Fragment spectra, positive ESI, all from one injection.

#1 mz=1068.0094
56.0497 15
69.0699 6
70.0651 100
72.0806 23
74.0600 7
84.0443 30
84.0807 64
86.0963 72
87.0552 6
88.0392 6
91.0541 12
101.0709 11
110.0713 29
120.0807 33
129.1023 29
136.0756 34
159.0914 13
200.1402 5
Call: Fragments with one fitting formula: 159.0914 C10H11N2+, 136.0756 C8H10NO+, 129.1023 C6H13N2O+, 120.0807 C8H10N+, 110.0713 C5H8N3+, 101.0709 C4H9N2O+, 91.0541 C7H7+, 88.0392 C3H6NO2+, 87.0552 C3H7N2O+, 86.0963 C5H12N+, 84.0807 C5H10N+, 84.0443 C4H6NO+, 74.0600 C3H8NO+, 72.0806 C4H10N+, 70.0651 C4H8N+, 69.0699 C5H9+, 56.0497 C3H6N+. Retention 330 s.

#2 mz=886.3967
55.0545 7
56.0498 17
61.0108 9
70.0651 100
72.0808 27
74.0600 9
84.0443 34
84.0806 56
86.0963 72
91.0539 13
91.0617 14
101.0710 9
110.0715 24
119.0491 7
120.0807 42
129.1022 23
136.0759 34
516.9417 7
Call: Fragments with one fitting formula: 136.0759 C8H10NO+, 129.1022 C6H13N2O+, 120.0807 C8H10N+, 101.0710 C4H9N2O+, 91.0539 C7H7+, 86.0963 C5H12N+, 84.0806 C5H10N+, 84.0443 C4H6NO+, 74.0600 C3H8NO+, 72.0808 C4H10N+, 70.0651 C4H8N+, 56.0498 C3H6N+, 55.0545 C4H7+. Retention 331 s.

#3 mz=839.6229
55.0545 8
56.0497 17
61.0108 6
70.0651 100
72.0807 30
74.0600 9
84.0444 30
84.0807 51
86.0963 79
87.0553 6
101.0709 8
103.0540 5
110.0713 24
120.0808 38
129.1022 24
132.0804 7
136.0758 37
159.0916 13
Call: Fragments with one fitting formula: 159.0916 C10H11N2+, 136.0758 C8H10NO+, 132.0804 C9H10N+, 129.1022 C6H13N2O+, 120.0808 C8H10N+, 110.0713 C5H8N3+, 103.0540 C8H7+, 101.0709 C4H9N2O+, 87.0553 C3H7N2O+, 86.0963 C5H12N+, 84.0807 C5H10N+, 84.0444 C4H6NO+, 74.0600 C3H8NO+, 72.0807 C4H10N+, 70.0651 C4H8N+, 56.0497 C3H6N+, 55.0545 C4H7+. Retention 331 s.

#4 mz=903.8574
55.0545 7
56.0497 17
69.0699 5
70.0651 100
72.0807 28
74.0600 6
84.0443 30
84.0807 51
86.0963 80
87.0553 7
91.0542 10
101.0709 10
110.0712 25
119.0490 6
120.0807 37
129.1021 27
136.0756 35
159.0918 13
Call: Fragments with one fitting formula: 159.0918 C10H11N2+, 136.0756 C8H10NO+, 129.1021 C6H13N2O+, 120.0807 C8H10N+, 110.0712 C5H8N3+, 101.0709 C4H9N2O+, 91.0542 C7H7+, 87.0553 C3H7N2O+, 86.0963 C5H12N+, 84.0807 C5H10N+, 84.0443 C4H6NO+, 74.0600 C3H8NO+, 72.0807 C4H10N+, 70.0651 C4H8N+, 69.0699 C5H9+, 56.0497 C3H6N+, 55.0545 C4H7+. Retention 331 s.

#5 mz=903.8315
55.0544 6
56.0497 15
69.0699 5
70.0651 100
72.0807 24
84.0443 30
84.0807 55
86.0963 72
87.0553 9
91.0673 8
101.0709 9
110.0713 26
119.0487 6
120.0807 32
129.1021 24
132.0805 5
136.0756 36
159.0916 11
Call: Fragments with one fitting formula: 159.0916 C10H11N2+, 136.0756 C8H10NO+, 132.0805 C9H10N+, 129.1021 C6H13N2O+, 120.0807 C8H10N+, 110.0713 C5H8N3+, 101.0709 C4H9N2O+, 87.0553 C3H7N2O+, 86.0963 C5H12N+, 84.0807 C5H10N+, 84.0443 C4H6NO+, 72.0807 C4H10N+, 70.0651 C4H8N+, 69.0699 C5H9+, 56.0497 C3H6N+, 55.0544 C4H7+. Retention 333 s.

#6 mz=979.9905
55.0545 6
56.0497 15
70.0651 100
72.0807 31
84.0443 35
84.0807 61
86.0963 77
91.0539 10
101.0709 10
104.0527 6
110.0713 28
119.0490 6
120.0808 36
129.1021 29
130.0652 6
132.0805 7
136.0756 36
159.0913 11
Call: Fragments with one fitting formula: 159.0913 C10H11N2+, 136.0756 C8H10NO+, 132.0805 C9H10N+, 130.0652 C9H8N+, 129.1021 C6H13N2O+, 120.0808 C8H10N+, 110.0713 C5H8N3+, 101.0709 C4H9N2O+, 91.0539 C7H7+, 86.0963 C5H12N+, 84.0807 C5H10N+, 84.0443 C4H6NO+, 72.0807 C4H10N+, 70.0651 C4H8N+, 56.0497 C3H6N+, 55.0545 C4H7+. Retention 333 s.

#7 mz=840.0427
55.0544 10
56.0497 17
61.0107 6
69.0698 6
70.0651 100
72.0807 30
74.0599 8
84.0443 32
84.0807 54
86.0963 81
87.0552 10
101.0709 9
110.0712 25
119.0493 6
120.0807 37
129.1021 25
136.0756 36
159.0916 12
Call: Fragments with one fitting formula: 159.0916 C10H11N2+, 136.0756 C8H10NO+, 129.1021 C6H13N2O+, 120.0807 C8H10N+, 110.0712 C5H8N3+, 101.0709 C4H9N2O+, 87.0552 C3H7N2O+, 86.0963 C5H12N+, 84.0807 C5H10N+, 84.0443 C4H6NO+, 74.0599 C3H8NO+, 72.0807 C4H10N+, 70.0651 C4H8N+, 69.0698 C5H9+, 56.0497 C3H6N+, 55.0544 C4H7+. Retention 333 s.

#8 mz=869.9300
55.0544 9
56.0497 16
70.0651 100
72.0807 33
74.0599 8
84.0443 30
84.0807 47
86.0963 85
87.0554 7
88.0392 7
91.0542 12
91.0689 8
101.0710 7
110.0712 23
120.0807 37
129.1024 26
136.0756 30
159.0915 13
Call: Fragments with one fitting formula: 159.0915 C10H11N2+, 136.0756 C8H10NO+, 129.1024 C6H13N2O+, 120.0807 C8H10N+, 110.0712 C5H8N3+, 101.0710 C4H9N2O+, 91.0542 C7H7+, 88.0392 C3H6NO2+, 87.0554 C3H7N2O+, 86.0963 C5H12N+, 84.0807 C5H10N+, 84.0443 C4H6NO+, 74.0599 C3H8NO+, 72.0807 C4H10N+, 70.0651 C4H8N+, 56.0497 C3H6N+, 55.0544 C4H7+. Retention 334 s.

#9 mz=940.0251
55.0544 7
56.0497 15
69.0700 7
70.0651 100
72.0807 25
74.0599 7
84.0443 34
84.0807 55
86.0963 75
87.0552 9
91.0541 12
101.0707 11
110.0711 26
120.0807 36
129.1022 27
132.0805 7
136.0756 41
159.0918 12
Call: Fragments with one fitting formula: 159.0918 C10H11N2+, 136.0756 C8H10NO+, 132.0805 C9H10N+, 129.1022 C6H13N2O+, 120.0807 C8H10N+, 110.0711 C5H8N3+, 101.0707 C4H9N2O+, 91.0541 C7H7+, 87.0552 C3H7N2O+, 86.0963 C5H12N+, 84.0807 C5H10N+, 84.0443 C4H6NO+, 74.0599 C3H8NO+, 72.0807 C4H10N+, 70.0651 C4H8N+, 69.0700 C5H9+, 56.0497 C3H6N+, 55.0544 C4H7+. Retention 334 s.

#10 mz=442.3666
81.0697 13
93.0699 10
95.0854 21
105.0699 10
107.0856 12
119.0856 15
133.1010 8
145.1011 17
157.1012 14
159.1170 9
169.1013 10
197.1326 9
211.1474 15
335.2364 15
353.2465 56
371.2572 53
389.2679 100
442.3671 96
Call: Fragments with one fitting formula: 169.1013 C13H13+, 159.1170 C12H15+, 157.1012 C12H13+, 145.1011 C11H13+, 133.1010 C10H13+, 119.0856 C9H11+, 107.0856 C8H11+, 105.0699 C8H9+, 95.0854 C7H11+, 93.0699 C7H9+, 81.0697 C6H9+. Retention 334 s.

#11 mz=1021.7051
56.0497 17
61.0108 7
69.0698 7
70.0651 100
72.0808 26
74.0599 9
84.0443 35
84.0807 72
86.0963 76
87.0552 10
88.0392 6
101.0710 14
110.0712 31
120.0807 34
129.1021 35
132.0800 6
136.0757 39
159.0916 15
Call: Fragments with one fitting formula: 159.0916 C10H11N2+, 136.0757 C8H10NO+, 132.0800 C9H10N+, 129.1021 C6H13N2O+, 120.0807 C8H10N+, 110.0712 C5H8N3+, 101.0710 C4H9N2O+, 88.0392 C3H6NO2+, 87.0552 C3H7N2O+, 86.0963 C5H12N+, 84.0807 C5H10N+, 84.0443 C4H6NO+, 74.0599 C3H8NO+, 72.0808 C4H10N+, 70.0651 C4H8N+, 69.0698 C5H9+, 56.0497 C3H6N+. Retention 335 s.

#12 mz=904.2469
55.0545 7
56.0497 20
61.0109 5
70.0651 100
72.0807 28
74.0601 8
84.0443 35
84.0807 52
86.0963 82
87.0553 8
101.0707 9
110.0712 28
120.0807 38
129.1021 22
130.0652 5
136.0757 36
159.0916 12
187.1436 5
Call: Fragments with one fitting formula: 159.0916 C10H11N2+, 136.0757 C8H10NO+, 130.0652 C9H8N+, 129.1021 C6H13N2O+, 120.0807 C8H10N+, 110.0712 C5H8N3+, 101.0707 C4H9N2O+, 87.0553 C3H7N2O+, 86.0963 C5H12N+, 84.0807 C5H10N+, 84.0443 C4H6NO+, 74.0601 C3H8NO+, 72.0807 C4H10N+, 70.0651 C4H8N+, 56.0497 C3H6N+, 55.0545 C4H7+. Retention 338 s.

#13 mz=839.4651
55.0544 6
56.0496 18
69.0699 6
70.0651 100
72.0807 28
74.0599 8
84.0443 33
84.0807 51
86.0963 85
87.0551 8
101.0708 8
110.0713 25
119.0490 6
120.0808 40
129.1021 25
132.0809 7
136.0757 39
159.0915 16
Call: Fragments with one fitting formula: 159.0915 C10H11N2+, 136.0757 C8H10NO+, 132.0809 C9H10N+, 129.1021 C6H13N2O+, 120.0808 C8H10N+, 110.0713 C5H8N3+, 101.0708 C4H9N2O+, 87.0551 C3H7N2O+, 86.0963 C5H12N+, 84.0807 C5H10N+, 84.0443 C4H6NO+, 74.0599 C3H8NO+, 72.0807 C4H10N+, 70.0651 C4H8N+, 69.0699 C5H9+, 56.0496 C3H6N+, 55.0544 C4H7+. Retention 338 s.

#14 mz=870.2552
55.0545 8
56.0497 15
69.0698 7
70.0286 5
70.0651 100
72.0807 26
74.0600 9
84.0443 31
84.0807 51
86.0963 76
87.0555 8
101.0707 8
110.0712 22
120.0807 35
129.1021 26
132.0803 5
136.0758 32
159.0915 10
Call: Fragments with one fitting formula: 159.0915 C10H11N2+, 136.0758 C8H10NO+, 132.0803 C9H10N+, 129.1021 C6H13N2O+, 120.0807 C8H10N+, 110.0712 C5H8N3+, 101.0707 C4H9N2O+, 87.0555 C3H7N2O+, 86.0963 C5H12N+, 84.0807 C5H10N+, 84.0443 C4H6NO+, 74.0600 C3H8NO+, 72.0807 C4H10N+, 70.0651 C4H8N+, 70.0286 C3H4NO+, 69.0698 C5H9+, 56.0497 C3H6N+, 55.0545 C4H7+. Retention 339 s.

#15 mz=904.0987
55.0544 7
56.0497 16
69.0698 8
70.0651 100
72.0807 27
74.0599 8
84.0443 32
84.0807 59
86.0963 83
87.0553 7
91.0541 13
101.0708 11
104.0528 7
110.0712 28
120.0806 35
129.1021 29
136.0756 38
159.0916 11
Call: Fragments with one fitting formula: 159.0916 C10H11N2+, 136.0756 C8H10NO+, 129.1021 C6H13N2O+, 120.0806 C8H10N+, 110.0712 C5H8N3+, 101.0708 C4H9N2O+, 91.0541 C7H7+, 87.0553 C3H7N2O+, 86.0963 C5H12N+, 84.0807 C5H10N+, 84.0443 C4H6NO+, 74.0599 C3H8NO+, 72.0807 C4H10N+, 70.0651 C4H8N+, 69.0698 C5H9+, 56.0497 C3H6N+, 55.0544 C4H7+. Retention 341 s.

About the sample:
Organism: Mus musculus
Acquired on: Q Exactive
Extract: 70% methanol
Material: liver
Genotype: Baat knockout
Title: BAAT knockout mouse metabolome
